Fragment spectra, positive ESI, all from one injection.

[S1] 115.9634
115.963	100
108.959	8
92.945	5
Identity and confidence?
Reads as inorganic or metal-containing ion. This scan alone may not settle the call. RT 10.6 min.

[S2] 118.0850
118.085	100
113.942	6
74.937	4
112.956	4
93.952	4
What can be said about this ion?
The ion is C5H12NO2+. This scan alone may not settle the call. RT 10.6 min.

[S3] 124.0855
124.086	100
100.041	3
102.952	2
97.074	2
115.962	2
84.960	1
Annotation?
Reads as inorganic or metal-containing ion. This scan alone may not settle the call. RT 10.9 min.

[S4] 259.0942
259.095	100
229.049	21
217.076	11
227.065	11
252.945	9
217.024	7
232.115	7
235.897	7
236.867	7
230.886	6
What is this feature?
The ion is C15H15O4+. This scan alone may not settle the call. RT 10.9 min.

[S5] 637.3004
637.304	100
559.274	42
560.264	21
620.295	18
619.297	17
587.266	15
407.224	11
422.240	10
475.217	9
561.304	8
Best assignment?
Best ion formula, uncertain: C37H41N4O6+. This scan alone may not settle the call. RT 11.0 min.
Chance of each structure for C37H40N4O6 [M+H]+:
  7% C=CC12C=C(C)C(O)(C=C3N=C(C=C4N=C(C=c5cc(C)c([nH]5)=C1)C(C)=C4C(=CCC=O)CC(=O)OC)C(CCC(=O)OC)=C3C)N2
  5% C=CC12C=C(C=CCC=O)C(O)(C=C3N=C(C=C4N=C(C=c5cc(C)c([nH]5)=C1)C(C)=C4CCC(=O)OC)C(CCC(=O)OC)=C3C)N2
  88% none of these
Assigned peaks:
  m/z 637.304 C37H41N4O6+ precursor
  m/z 587.266 C36H35N4O4+ (CH6O2 lost)
  m/z 559.274 C35H35N4O3+ (C2H6O3 lost)

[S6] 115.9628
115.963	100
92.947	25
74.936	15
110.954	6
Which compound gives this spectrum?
Reads as inorganic or metal-containing ion. RT 11.1 min.

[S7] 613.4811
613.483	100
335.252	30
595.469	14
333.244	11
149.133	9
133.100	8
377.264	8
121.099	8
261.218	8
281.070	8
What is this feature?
Best ion formula, uncertain: C39H65O5+. RT 11.2 min.

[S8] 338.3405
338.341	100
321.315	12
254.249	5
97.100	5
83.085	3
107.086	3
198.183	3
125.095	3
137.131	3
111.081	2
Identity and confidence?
Best ion formula, uncertain: C22H44NO+. RT 11.3 min.
Assigned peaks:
  m/z 338.341 C22H44NO+ precursor
  m/z 321.315 C22H41O+ (NH3 lost)
  m/z 254.249 C16H32NO+ (C6H12 lost)
  m/z 137.131 C10H17+
  m/z 125.095 C8H13O+
  m/z 111.081 C7H11O+
  m/z 107.086 C8H11+
  m/z 97.100 C7H13+
  m/z 83.085 C6H11+

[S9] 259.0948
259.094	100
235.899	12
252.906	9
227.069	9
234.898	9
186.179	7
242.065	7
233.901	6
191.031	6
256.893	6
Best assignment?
The ion is C15H15O4+. This scan alone may not settle the call. RT 11.5 min.

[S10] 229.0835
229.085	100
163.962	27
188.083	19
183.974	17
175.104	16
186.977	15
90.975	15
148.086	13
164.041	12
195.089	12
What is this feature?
Best ion formula, uncertain: C14H13O3+. This scan alone may not settle the call. RT 11.5 min.

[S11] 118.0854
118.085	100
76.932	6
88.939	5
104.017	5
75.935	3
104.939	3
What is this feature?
The ion is C5H12NO2+. This scan alone may not settle the call. RT 11.5 min.

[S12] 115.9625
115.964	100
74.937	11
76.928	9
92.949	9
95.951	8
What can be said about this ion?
Reads as inorganic or metal-containing ion. RT 11.7 min.

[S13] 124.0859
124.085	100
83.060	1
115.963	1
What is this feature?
The ion is C6H10N3+. This scan alone may not settle the call. RT 12.0 min.
Assigned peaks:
  m/z 124.085 C6H10N3+ precursor
  m/z 83.060 C4H7N2+ (C2H3N lost)

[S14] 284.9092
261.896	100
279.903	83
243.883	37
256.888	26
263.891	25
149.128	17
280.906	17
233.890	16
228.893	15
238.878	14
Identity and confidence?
Reads as inorganic or metal-containing ion. This scan alone may not settle the call. RT 12.0 min.

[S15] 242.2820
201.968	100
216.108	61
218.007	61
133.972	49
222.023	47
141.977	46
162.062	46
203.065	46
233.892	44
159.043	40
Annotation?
Best ion formula, uncertain: C16H36N+. This scan alone may not settle the call. Some main peaks are unassigned, so the spectrum may be mixed. RT 12.1 min.

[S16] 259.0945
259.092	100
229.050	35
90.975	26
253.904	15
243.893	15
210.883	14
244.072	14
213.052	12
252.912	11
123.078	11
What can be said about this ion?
Neutral losses: C2H6O to 213.052. No confident formula. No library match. RT 12.2 min.

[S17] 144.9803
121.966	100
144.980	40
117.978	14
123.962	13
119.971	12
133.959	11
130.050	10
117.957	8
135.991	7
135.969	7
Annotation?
Reads as inorganic or metal-containing ion. RT 12.2 min.

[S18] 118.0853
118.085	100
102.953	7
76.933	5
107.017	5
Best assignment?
Best ion formula, uncertain: C5H12NO2+. This scan alone may not settle the call. RT 12.3 min.

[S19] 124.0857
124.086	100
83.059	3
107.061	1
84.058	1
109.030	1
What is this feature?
The ion is C6H10N3+. This scan alone may not settle the call. RT 12.4 min.
Assigned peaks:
  m/z 124.086 C6H10N3+ precursor
  m/z 107.061 C6H7N2+ (NH3 lost)
  m/z 83.059 C4H7N2+ (C2H3N lost)

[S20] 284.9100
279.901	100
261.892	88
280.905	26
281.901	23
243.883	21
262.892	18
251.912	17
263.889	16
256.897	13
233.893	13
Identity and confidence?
Reads as inorganic or metal-containing ion. This scan alone may not settle the call. RT 12.6 min.

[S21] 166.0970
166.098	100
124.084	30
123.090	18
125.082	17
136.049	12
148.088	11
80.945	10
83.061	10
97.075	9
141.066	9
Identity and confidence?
The ion is C8H12N3O+. This scan alone may not settle the call. RT 12.7 min.

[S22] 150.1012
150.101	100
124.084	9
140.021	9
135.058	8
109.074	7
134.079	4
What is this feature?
Best ion formula, uncertain: C8H12N3+. This scan alone may not settle the call. RT 12.7 min.

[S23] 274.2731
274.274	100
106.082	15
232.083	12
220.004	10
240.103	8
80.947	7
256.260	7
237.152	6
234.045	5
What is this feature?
Best ion formula, uncertain: C16H36NO2+. This scan alone may not settle the call. RT 12.7 min.

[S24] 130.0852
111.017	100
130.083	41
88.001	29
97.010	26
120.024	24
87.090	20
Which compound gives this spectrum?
Best ion formula, uncertain: C6H12NO2+. This scan alone may not settle the call. Some main peaks are unassigned, so the spectrum may be mixed. RT 12.7 min.

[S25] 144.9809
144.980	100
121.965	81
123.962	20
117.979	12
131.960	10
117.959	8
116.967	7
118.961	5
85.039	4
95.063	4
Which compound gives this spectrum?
Reads as inorganic or metal-containing ion. RT 12.8 min.

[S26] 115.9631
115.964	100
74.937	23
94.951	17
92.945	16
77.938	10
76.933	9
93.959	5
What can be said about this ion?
Reads as inorganic or metal-containing ion. RT 12.9 min.

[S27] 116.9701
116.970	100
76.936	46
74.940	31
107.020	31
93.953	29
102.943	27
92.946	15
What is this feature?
Reads as inorganic or metal-containing ion. This scan alone may not settle the call. RT 12.9 min.

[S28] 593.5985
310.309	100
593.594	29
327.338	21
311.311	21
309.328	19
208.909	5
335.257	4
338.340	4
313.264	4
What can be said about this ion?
Likely CCCCCCCCCCCCCCCCCC(=O)NCCNC(=O)CCCCCCCCCCCCCCCCC or a close isomer (C38H76N2O2, [M+H]+). Class: Fatty Acyls. RT 12.9 min.
Chance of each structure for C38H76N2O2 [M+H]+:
  72% CCCCCCCCCCCCCCCCCC(=O)NCCNC(=O)CCCCCCCCCCCCCCCCC
  28% none of these
Assigned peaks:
  m/z 593.594 C38H77N2O2+ precursor
  m/z 327.338 C20H43N2O+
  m/z 310.309 C20H40NO+
  m/z 309.328 C20H41N2+

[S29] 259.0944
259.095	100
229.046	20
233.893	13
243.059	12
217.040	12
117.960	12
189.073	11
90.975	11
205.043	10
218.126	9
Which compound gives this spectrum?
The ion is C15H15O4+. This scan alone may not settle the call. RT 13.0 min.

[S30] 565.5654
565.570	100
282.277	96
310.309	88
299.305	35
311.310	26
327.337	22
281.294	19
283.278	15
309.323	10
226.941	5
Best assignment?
Likely N-[2-(hexadecanoylamino)ethyl]octadecanamide, CCCCCCCCCCCCCCCCCC(=O)NCCNC(=O)CCCCCCCCCCCCCCC or a close isomer (C36H72N2O2, [M+H]+). RT 13.0 min.
Chance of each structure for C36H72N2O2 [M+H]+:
  71% N-[2-(hexadecanoylamino)ethyl]octadecanamide, CCCCCCCCCCCCCCCCCC(=O)NCCNC(=O)CCCCCCCCCCCCCCC
  29% none of these
Assigned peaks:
  m/z 565.570 C36H73N2O2+ precursor
  m/z 327.337 C20H43N2O+
  m/z 310.309 C20H40NO+
  m/z 299.305 C18H39N2O+
  m/z 282.277 C18H36NO+
  m/z 281.294 C18H37N2+

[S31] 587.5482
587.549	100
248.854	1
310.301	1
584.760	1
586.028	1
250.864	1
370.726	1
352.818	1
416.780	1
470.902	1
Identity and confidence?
The ion is C36H72N2NaO2+. This ion alone may not settle the call. RT 13.1 min.

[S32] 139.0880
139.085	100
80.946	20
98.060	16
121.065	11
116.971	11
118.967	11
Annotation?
Best ion formula, uncertain: C7H11N2O+. This scan alone may not settle the call. RT 13.3 min.

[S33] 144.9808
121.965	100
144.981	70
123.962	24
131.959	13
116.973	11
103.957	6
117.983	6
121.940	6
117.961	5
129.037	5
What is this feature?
Reads as inorganic or metal-containing ion. RT 13.4 min.

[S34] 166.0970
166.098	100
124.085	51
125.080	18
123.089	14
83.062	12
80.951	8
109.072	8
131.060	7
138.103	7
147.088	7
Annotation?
The ion is C8H12N3O+. This scan alone may not settle the call. RT 13.4 min.

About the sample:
Organism or sample type: Citrus sinensis
Acquired on: maXis 4G
Preparation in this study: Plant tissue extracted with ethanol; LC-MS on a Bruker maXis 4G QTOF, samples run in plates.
Hlb disease rating: 3
Material: Leaf
Genotype: rootstock: Swingle
Strain: Valencia
Title: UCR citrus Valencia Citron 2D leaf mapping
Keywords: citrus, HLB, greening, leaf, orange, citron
